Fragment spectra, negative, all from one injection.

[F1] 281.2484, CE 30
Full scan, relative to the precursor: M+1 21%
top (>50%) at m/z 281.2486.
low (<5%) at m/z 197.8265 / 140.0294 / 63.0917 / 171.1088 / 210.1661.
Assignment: Tentative composition C18H33O2-. This scan alone may not settle the call. tR 4.0 min.

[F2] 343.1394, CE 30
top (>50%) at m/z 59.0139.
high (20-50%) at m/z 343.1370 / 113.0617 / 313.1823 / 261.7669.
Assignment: Tentative composition C16H23O8-. The spectrum may be mixed. tR 4.0 min.
Annotated peaks: 59.0139 = C2H3O2-; 113.0617 = C6H9O2-; 343.1370 = C16H23O8- (precursor)

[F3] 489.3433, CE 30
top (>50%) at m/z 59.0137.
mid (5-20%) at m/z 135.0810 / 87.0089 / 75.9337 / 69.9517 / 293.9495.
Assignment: Tentative composition C26H49O8-. This scan alone may not settle the call. The spectrum may be mixed. tR 4.0 min.
Annotated peaks: 59.0137 = C2H3O2-; 87.0089 = C3H3O3-; 135.0810 = C9H11O-

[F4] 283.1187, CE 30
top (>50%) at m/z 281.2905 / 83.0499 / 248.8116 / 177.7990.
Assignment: Tentative composition C14H19O6-. This scan alone may not settle the call. The spectrum may be mixed. tR 4.0 min.

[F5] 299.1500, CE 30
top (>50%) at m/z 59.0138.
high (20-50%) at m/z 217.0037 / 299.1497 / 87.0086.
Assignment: Tentative composition C15H23O6-. Another ion of the same compound would help confirm this. The spectrum may be mixed. tR 4.0 min.
Annotated peaks: 59.0138 = C2H3O2-; 87.0086 = C3H3O3-; 299.1497 = C15H23O6- (precursor)

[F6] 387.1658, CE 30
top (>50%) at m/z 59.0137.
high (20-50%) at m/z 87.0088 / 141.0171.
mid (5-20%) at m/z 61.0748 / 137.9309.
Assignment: Tentative composition C18H27O9-. This scan alone may not settle the call. The spectrum may be mixed. tR 4.0 min.
Annotated peaks: 59.0137 = C2H3O2-; 87.0088 = C3H3O3-

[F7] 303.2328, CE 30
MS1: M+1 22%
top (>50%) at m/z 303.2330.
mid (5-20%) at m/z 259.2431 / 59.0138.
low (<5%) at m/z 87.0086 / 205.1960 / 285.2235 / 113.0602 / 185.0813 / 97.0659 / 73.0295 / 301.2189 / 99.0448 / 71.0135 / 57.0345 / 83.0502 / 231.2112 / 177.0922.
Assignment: Ion C20H31O2-, likely [M-H]- of C20H32O2; structure open. tR 4.0 min.
Annotated peaks: 57.0345 = C3H5O-; 59.0138 = C2H3O2-; 71.0135 = C3H3O2-; 73.0295 = C3H5O2-; 83.0502 = C5H7O-; 97.0659 = C6H9O-; 99.0448 = C5H7O2-; 113.0602 = C6H9O2- (C14H22 lost); 177.0922 = C11H13O2- (C9H18 lost); 205.1960 = C15H25- (C5H6O2 lost); 231.2112 = C17H27- (C3H4O2 lost); 259.2431 = C19H31- (CO2 lost); 303.2330 = C20H31O2- (precursor)

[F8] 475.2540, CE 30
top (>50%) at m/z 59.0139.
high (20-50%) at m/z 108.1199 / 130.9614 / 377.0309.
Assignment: Tentative composition C23H39O10-. Another ion of the same compound would help confirm this. The spectrum may be mixed. tR 4.0 min.
Annotated peaks: 59.0139 = C2H3O2-

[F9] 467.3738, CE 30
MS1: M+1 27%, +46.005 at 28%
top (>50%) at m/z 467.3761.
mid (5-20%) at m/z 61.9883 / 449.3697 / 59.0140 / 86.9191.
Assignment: Tentative composition C28H51O5-. This scan alone may not settle the call. tR 4.0 min.

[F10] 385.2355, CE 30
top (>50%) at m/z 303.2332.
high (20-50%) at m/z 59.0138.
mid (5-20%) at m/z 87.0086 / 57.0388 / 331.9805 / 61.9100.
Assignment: Unknown. The spectrum may be mixed. tR 4.0 min.

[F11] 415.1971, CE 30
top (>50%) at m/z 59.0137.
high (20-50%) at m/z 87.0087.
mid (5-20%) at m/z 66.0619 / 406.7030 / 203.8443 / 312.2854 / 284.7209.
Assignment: Tentative composition C20H31O9-. This scan alone may not settle the call. The spectrum may be mixed. tR 4.0 min.
Annotated peaks: 59.0137 = C2H3O2-; 87.0087 = C3H3O3-

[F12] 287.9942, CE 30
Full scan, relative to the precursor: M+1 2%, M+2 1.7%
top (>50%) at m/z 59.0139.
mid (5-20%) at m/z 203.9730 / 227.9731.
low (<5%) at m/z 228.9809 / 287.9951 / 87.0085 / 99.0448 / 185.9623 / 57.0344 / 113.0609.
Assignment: Mass differences fit C2H4O2 to 227.9731. Ranked ion formulas (unconfirmed): C8H8N3O5P2-, score 0.65; C6H11NO8PS-, score 0.18. Top candidate: [M-H]- of C8H9N3O5P2. Assuming C8H8N3O5P2-: peaks explained: 227.9731 C6H4N3O3P2-, 203.9730 C4H4N3O3P2-, 59.0139 C2H3O2-. tR 4.0 min.

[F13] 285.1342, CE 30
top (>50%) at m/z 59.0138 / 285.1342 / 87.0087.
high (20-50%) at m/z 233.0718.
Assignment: Tentative composition C14H21O6-. The spectrum may be mixed. tR 4.0 min.
Annotated peaks: 59.0138 = C2H3O2-; 87.0087 = C3H3O3- (C11H18O3 lost); 285.1342 = C14H21O6- (precursor)
Structure candidates for C14H22O6 [M-H]-, most likely first: 2-(3,7-dimethylocta-2,6-dienoxy)-3-hydroxybutanedioic acid, CC(C)=CCCC(C)=CCOC(C(=O)O)C(O)C(=O)O: 0.26; something else: 0.74

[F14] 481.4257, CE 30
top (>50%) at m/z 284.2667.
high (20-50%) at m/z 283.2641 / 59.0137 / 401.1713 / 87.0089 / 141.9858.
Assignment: No confident match or formula. The spectrum may be mixed. tR 4.0 min.

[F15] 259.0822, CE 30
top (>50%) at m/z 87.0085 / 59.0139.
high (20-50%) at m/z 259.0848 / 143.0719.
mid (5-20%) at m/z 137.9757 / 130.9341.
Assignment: Ion C11H15O7-, likely [M-H]- of C11H16O7; structure open. The spectrum may be mixed. tR 4.0 min.
Annotated peaks: 59.0139 = C2H3O2-; 87.0085 = C3H3O3- (C8H12O4 lost); 143.0719 = C7H11O3- (C4H4O4 lost); 259.0848 = C11H15O7- (precursor)
Structure candidates for C11H16O7 [M-H]-, most likely first: CC(=O)C1(O)OC(C)C(O)(C(C)=O)C1(O)C(C)=O: 0.09; CC(=O)OC1C(C)OC(O)(C(C)=O)C1(O)C(C)=O: 0.05; something else: 0.86

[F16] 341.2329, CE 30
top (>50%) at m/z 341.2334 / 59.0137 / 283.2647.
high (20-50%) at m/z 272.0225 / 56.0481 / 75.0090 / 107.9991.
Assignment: Tentative composition C19H33O5-. The spectrum may be mixed. tR 4.0 min.

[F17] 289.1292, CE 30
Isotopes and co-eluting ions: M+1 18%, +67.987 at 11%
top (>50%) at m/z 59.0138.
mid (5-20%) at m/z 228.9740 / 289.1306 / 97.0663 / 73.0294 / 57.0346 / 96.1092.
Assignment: Tentative composition C13H21O7-. tR 4.0 min.
Annotated peaks: 57.0346 = C3H5O-; 59.0138 = C2H3O2-; 73.0294 = C3H5O2-; 97.0663 = C6H9O- (C7H12O6 lost); 289.1306 = C13H21O7- (precursor)

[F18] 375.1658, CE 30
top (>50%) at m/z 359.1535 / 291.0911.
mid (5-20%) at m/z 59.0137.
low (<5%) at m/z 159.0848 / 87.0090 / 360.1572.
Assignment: Tentative composition C17H27O9-. This scan alone may not settle the call. Much of the strong signal is not assigned to this ion. The spectrum may be mixed. tR 4.0 min.

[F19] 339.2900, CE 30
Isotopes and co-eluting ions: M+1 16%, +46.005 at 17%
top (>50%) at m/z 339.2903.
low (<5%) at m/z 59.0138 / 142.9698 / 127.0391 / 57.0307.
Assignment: Tentative composition C21H39O3-. tR 4.0 min.
Annotated peaks: 59.0138 = C2H3O2-; 127.0391 = C6H7O3-; 339.2903 = C21H39O3- (precursor)

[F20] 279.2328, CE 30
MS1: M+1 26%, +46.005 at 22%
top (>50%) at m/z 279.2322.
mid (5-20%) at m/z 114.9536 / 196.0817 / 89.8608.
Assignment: Tentative composition C18H31O2-. This scan alone may not settle the call. tR 4.0 min.

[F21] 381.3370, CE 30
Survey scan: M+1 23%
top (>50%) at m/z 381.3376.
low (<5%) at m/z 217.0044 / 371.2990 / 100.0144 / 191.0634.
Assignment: Composition C24H45O3-; not identified further. This scan alone may not settle the call. tR 4.0 min.

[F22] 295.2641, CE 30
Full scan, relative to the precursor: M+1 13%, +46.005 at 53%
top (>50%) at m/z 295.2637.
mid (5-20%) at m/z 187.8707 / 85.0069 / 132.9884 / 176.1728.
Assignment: Tentative composition C19H35O2-. This scan alone may not settle the call. tR 4.0 min.

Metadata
Organism: Caenorhabditis elegans
Acquired on: Thermo Orbitrap ID-X Tribrid
Method: negative mode lipidomics, C18
Time: day 1 adult
Genotype: osm-8(dr170) mutant
Medium: NGM plates with OP50, 51 mM NaCl
Material: whole worms (day 1 adults)
This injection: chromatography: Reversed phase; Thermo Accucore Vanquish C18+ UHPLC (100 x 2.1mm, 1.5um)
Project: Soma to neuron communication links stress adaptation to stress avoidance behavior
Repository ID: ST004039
